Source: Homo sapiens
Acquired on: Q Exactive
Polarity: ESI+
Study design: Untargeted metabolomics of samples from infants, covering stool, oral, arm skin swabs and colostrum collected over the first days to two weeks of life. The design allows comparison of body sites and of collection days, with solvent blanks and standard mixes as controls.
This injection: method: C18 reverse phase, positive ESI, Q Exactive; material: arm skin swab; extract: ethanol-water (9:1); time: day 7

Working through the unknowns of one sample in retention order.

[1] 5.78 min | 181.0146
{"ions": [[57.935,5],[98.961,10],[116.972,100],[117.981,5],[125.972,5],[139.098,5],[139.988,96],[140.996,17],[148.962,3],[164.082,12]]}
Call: Reads as nickel adduct ion (NiC6H9N3+). Confidence 0.54.

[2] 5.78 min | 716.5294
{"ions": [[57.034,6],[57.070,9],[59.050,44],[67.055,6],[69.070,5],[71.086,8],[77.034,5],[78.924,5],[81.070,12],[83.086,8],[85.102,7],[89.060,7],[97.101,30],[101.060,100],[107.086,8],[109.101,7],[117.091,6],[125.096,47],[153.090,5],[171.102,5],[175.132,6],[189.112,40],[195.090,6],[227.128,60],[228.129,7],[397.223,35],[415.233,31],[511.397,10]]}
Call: Best ion formula, uncertain: C39H74NO10+.
Assigned peaks: 57.034: C3H5O+; 57.070: C4H9+; 59.050: C3H7O+; 67.055: C5H7+; 69.070: C5H9+; 71.086: C5H11+; 81.070: C6H9+; 83.086: C6H11+; 85.102: C6H13+; 97.101: C7H13+; 101.060: C5H9O2+; 107.086: C8H11+; 109.101: C8H13+; 117.091: C6H13O2+; 153.090: C9H13O2+; 171.102: C9H15O3+; 175.132: C9H19O3+; 189.112: C9H17O4+; 227.128: C12H19O4+; 415.233: C21H35O8+; 511.397: C30H55O6+

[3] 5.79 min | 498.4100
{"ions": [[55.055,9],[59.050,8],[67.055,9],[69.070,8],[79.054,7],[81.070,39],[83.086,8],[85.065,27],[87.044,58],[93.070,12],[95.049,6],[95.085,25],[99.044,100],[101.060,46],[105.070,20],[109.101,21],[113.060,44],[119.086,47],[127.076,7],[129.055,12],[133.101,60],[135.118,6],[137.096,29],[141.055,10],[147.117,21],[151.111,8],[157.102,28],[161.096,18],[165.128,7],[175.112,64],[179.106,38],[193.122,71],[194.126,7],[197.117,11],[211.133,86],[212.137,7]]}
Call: Fragments with one fitting formula: 157.102 C12H13+, 147.117 C11H15+, 135.118 C10H15+, 133.101 C10H13+, 119.086 C9H11+, 109.101 C8H13+, 105.070 C8H9+, 95.085 C7H11+, 93.070 C7H9+, 87.044 C4H7O2+, 83.086 C6H11+, 81.070 C6H9+, 79.054 C6H7+, 69.070 C5H9+, 67.055 C5H7+, 59.050 C3H7O+, 55.055 C4H7+.

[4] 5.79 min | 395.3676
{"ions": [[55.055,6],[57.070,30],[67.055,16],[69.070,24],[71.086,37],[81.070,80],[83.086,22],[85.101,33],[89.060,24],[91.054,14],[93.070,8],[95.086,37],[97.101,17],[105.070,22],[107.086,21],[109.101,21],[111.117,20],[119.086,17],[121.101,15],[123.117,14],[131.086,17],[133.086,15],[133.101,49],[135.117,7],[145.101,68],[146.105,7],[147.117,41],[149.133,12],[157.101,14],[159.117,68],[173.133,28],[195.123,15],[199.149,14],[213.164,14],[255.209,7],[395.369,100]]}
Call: Ion C29H47+, likely [M+H-2H2O]+ of C29H50O2; structure open. Confidence 0.86.
Assigned peaks: 55.055: C4H7+; 57.070: C4H9+; 67.055: C5H7+; 69.070: C5H9+; 71.086: C5H11+; 81.070: C6H9+; 83.086: C6H11+; 85.101: C6H13+; 91.054: C7H7+; 93.070: C7H9+; 95.086: C7H11+; 97.101: C7H13+; 105.070: C8H9+; 107.086: C8H11+; 109.101: C8H13+; 111.117: C8H15+; 119.086: C9H11+; 121.101: C9H13+; 123.117: C9H15+; 131.086: C10H11+; 133.101: C10H13+; 135.117: C10H15+; 145.101: C11H13+; 147.117: C11H15+; 149.133: C11H17+; 157.101: C12H13+; 159.117: C12H15+; 173.133: C13H17+; 199.149: C15H19+ (C14H28 lost); 213.164: C16H21+ (C13H26 lost); 255.209: C19H27+ (C10H20 lost); 395.369: precursor

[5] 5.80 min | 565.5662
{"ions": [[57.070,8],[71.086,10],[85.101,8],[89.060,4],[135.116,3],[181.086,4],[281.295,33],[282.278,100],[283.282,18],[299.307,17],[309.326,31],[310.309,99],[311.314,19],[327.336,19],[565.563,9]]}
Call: Likely N-[2-(hexadecanoylamino)ethyl]octadecanamide, CCCCCCCCCCCCCCCCCC(=O)NCCNC(=O)CCCCCCCCCCCCCCC or a close isomer (C36H72N2O2, [M+H]+). Confidence 0.73.
Assigned peaks: 57.070: C4H9+; 71.086: C5H11+; 85.101: C6H13+; 281.295: C18H37N2+; 282.278: C18H36NO+; 299.307: C18H39N2O+; 309.326: C20H41N2+; 310.309: C20H40NO+; 327.336: C20H43N2O+; 565.563: precursor
Possible structures for C36H72N2O2 [M+H]+ (probability): N-[2-(hexadecanoylamino)ethyl]octadecanamide, CCCCCCCCCCCCCCCCCC(=O)NCCNC(=O)CCCCCCCCCCCCCCC, p=73%; something else, p=27%

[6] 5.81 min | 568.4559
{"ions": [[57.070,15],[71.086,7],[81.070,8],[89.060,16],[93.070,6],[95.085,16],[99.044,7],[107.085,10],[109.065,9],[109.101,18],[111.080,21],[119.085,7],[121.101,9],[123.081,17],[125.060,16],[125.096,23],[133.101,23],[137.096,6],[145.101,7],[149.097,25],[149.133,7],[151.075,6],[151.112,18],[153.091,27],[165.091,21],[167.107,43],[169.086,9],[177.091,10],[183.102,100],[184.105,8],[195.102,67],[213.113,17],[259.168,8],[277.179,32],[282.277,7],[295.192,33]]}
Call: Ion C33H62NO6+, likely [M+NH4]+ of C33H58O6; structure open. A better scan would help confirm this. Confidence 0.90.
Assigned peaks: 57.070: C4H9+; 71.086: C5H11+; 81.070: C6H9+; 93.070: C7H9+; 95.085: C7H11+; 99.044: C5H7O2+; 107.085: C8H11+; 109.065: C7H9O+; 109.101: C8H13+; 111.080: C7H11O+; 119.085: C9H11+; 121.101: C9H13+; 125.060: C7H9O2+; 133.101: C10H13+; 137.096: C9H13O+; 145.101: C11H13+; 149.097: C10H13O+; 149.133: C11H17+; 151.075: C9H11O2+; 151.112: C10H15O+; 153.091: C9H13O2+; 165.091: C10H13O2+; 167.107: C10H15O2+; 169.086: C9H13O3+; 177.091: C11H13O2+; 183.102: C10H15O3+; 195.102: C11H15O3+; 213.113: C11H17O4+; 259.168: C17H23O2+; 277.179: C17H25O3+; 282.277: C18H36NO+; 295.192: C17H27O4+

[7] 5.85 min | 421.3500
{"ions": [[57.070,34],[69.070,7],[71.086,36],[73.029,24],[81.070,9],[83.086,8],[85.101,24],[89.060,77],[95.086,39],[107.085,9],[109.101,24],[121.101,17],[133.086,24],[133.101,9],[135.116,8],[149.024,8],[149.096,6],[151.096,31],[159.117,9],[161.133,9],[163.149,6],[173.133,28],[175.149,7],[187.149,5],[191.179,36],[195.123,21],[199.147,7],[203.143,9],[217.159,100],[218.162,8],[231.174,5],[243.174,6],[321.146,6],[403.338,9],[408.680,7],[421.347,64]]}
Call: Formula candidates: C23H49O6+ (97% of fragment height). Top candidate: [M+H]+ of C23H48O6. If C23H49O6+: peaks explained: 231.174 C16H23O+, 217.159 C15H21O+, 203.143 C14H19O+, 199.147 C15H19+, 195.123 C8H19O5+, 191.179 C14H23+, 187.149 C14H19+, 175.149 C13H19+, 173.133 C13H17+, 163.149 C12H19+, 161.133 C12H17+, 159.117 C12H15+, 151.096 C6H15O4+, 149.096 C10H13O+, 135.116 C10H15+, 133.101 C10H13+, 121.101 C9H13+, 109.101 C8H13+, 107.085 C8H11+, 95.086 C7H11+, 85.101 C6H13+, 83.086 C6H11+, 81.070 C6H9+, 73.029 C3H5O2+, 71.086 C5H11+, 69.070 C5H9+, 57.070 C4H9+.

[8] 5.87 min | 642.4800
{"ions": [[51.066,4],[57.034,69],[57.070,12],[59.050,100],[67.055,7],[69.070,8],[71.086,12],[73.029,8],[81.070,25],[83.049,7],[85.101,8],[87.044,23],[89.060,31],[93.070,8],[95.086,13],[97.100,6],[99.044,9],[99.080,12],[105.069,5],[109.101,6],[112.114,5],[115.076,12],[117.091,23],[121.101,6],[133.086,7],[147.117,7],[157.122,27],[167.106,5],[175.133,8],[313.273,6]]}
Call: Best ion formula, uncertain: C32H68NO11+. Another ion of the same compound would help confirm this. Confidence 0.54.
Assigned peaks: 57.034: C3H5O+; 57.070: C4H9+; 59.050: C3H7O+; 67.055: C5H7+; 69.070: C5H9+; 71.086: C5H11+; 73.029: C3H5O2+; 81.070: C6H9+; 83.049: C5H7O+; 85.101: C6H13+; 87.044: C4H7O2+; 89.060: C4H9O2+; 93.070: C7H9+; 95.086: C7H11+; 97.100: C7H13+; 99.044: C5H7O2+; 99.080: C6H11O+; 105.069: C8H9+; 109.101: C8H13+; 115.076: C6H11O2+; 117.091: C6H13O2+; 121.101: C9H13+; 133.086: C6H13O3+; 147.117: C11H15+; 157.122: C9H17O2+; 167.106: C10H15O2+; 175.133: C9H19O3+; 313.273: C19H37O3+

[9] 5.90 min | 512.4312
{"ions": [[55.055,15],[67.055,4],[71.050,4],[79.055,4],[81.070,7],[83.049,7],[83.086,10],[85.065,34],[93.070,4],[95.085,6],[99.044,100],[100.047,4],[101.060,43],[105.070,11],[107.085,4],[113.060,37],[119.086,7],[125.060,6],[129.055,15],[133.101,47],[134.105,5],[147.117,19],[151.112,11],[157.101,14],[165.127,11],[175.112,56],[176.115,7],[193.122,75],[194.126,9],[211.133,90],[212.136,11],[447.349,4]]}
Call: Ion C30H58NO5+, likely [M+NH4]+ of C30H54O5; structure open. Confidence 0.77.
Assigned peaks: 55.055: C4H7+; 67.055: C5H7+; 79.055: C6H7+; 81.070: C6H9+; 83.049: C5H7O+; 83.086: C6H11+; 85.065: C5H9O+; 93.070: C7H9+; 95.085: C7H11+; 99.044: C5H7O2+; 101.060: C5H9O2+; 105.070: C8H9+; 113.060: C6H9O2+; 119.086: C9H11+; 125.060: C7H9O2+; 129.055: C6H9O3+; 133.101: C10H13+; 147.117: C11H15+; 151.112: C10H15O+; 157.101: C12H13+; 165.127: C11H17O+; 175.112: C12H15O+; 193.122: C12H17O2+; 211.133: C12H19O3+

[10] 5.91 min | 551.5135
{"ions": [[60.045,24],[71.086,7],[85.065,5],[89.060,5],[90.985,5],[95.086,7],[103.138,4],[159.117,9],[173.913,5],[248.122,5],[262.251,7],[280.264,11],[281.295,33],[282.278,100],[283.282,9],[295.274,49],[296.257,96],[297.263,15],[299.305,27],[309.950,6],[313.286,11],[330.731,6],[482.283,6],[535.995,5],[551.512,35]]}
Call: Best ion formula, uncertain: C34H67N2O3+. Confidence 0.84.
Assigned peaks: 60.045: C2H6NO+; 71.086: C5H11+; 85.065: C5H9O+; 95.086: C7H11+; 159.117: C12H15+; 280.264: C18H34NO+; 281.295: C18H37N2+; 282.278: C18H36NO+; 295.274: C18H35N2O+; 296.257: C18H34NO2+; 299.305: C18H39N2O+; 313.286: C18H37N2O2+; 551.512: precursor

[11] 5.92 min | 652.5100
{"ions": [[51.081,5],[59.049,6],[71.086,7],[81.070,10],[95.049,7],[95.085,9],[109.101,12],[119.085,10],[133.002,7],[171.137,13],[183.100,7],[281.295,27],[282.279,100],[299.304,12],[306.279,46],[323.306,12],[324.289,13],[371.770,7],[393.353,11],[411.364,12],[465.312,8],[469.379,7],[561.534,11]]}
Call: Best ion formula, uncertain: C38H70NO7+. A better scan would help confirm this. Confidence 0.51.
Assigned peaks: 59.049: C3H7O+; 71.086: C5H11+; 81.070: C6H9+; 95.049: C6H7O+; 95.085: C7H11+; 109.101: C8H13+; 119.085: C9H11+; 171.137: C10H19O2+; 183.100: C10H15O3+; 282.279: C18H36NO+; 306.279: C20H36NO+; 324.289: C20H38NO2+

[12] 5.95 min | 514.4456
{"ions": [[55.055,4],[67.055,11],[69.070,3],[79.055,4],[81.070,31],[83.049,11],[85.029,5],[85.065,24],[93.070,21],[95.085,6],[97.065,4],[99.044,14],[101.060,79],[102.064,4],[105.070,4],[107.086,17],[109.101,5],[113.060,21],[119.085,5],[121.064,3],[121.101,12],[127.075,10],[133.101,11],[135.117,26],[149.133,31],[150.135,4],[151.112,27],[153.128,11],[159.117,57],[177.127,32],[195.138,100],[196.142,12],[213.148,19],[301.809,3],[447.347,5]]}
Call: Formula candidates: C30H60NO5+ (97% of fragment height). If C30H60NO5+: assigned ions: 213.148 C12H21O3+, 195.138 C12H19O2+, 177.127 C12H17O+, 159.117 C12H15+, 153.128 C10H17O+, 151.112 C10H15O+, 149.133 C11H17+, 135.117 C10H15+, 133.101 C10H13+, 127.075 C7H11O2+, 121.101 C9H13+, 119.085 C9H11+, 113.060 C6H9O2+, 109.101 C8H13+, 107.086 C8H11+, 101.060 C5H9O2+, 99.044 C5H7O2+, 97.065 C6H9O+, 95.085 C7H11+, 93.070 C7H9+, 85.065 C5H9O+, 85.029 C4H5O2+, 83.049 C5H7O+, 81.070 C6H9+, 67.055 C5H7+, 55.055 C4H7+.

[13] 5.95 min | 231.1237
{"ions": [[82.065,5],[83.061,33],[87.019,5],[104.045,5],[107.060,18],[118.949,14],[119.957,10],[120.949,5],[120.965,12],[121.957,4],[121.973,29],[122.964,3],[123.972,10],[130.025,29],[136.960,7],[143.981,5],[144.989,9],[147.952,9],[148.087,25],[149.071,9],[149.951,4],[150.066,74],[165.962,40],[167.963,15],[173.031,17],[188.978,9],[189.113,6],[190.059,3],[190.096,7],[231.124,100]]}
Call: Composition C12H15N4O+; not identified further. A better scan would help confirm this.

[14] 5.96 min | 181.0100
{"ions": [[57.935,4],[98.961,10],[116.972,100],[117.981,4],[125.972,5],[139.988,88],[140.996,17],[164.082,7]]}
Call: Reads as inorganic or metal-containing ion. A better scan would help confirm this. Confidence 0.78.

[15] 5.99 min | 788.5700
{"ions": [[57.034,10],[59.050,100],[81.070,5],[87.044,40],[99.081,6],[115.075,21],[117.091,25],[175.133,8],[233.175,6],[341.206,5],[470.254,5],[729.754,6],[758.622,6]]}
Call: Best ion formula, uncertain: C39H82NO14+. Confidence 0.66.
Assigned peaks: 57.034: C3H5O+; 59.050: C3H7O+; 81.070: C6H9+; 87.044: C4H7O2+; 99.081: C6H11O+; 115.075: C6H11O2+; 117.091: C6H13O2+; 175.133: C9H19O3+; 233.175: C12H25O4+
